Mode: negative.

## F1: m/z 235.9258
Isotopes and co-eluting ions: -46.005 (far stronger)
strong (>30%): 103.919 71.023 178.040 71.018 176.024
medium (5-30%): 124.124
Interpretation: Reads as inorganic or metal-containing ion. This scan alone may not settle the call. RT = 2.3 min Collision energy 21.5.

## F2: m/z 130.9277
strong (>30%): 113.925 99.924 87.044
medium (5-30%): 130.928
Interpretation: Reads as inorganic or metal-containing ion. RT = 2.3 min Collision energy 21.5.

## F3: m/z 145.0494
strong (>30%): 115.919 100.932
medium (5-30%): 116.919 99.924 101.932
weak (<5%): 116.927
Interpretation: Reads as inorganic or metal-containing ion. The spectrum may be mixed. RT = 2.3 min Collision energy 21.5.

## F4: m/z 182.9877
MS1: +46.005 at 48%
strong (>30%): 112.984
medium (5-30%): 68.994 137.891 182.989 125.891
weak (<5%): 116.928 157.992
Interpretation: Reads as inorganic or metal-containing ion. RT = 2.3 min Collision energy 21.5.

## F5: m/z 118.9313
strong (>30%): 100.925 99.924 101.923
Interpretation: Reads as inorganic or metal-containing ion. The spectrum may be mixed. RT = 2.3 min Collision energy 21.5.

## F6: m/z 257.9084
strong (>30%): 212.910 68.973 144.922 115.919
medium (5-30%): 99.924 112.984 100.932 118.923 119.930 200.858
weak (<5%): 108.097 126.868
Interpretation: Reads as inorganic or metal-containing ion. RT = 2.3 min Collision energy 21.5.

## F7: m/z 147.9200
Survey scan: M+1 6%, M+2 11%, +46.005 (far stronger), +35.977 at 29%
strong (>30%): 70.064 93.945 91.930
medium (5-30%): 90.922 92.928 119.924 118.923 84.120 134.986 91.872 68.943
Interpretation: Reads as inorganic or metal-containing ion. RT = 2.3 min Collision energy 21.5.

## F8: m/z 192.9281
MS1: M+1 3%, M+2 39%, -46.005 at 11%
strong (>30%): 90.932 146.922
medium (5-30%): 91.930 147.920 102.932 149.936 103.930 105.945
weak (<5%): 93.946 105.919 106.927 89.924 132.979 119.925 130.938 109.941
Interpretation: Reads as inorganic or metal-containing ion. RT = 2.3 min Collision energy 21.5.

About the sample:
Sample origin: Solanum lycopersicum
Acquired on: Thermo Q Exactive Plus Orbitrap
Material: roots
Method: C30 reversed phase, negative mode
Extract: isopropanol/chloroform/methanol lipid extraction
Strain: Moneymaker
Treatment: hypoxia (48 h waterlogging)
Sample: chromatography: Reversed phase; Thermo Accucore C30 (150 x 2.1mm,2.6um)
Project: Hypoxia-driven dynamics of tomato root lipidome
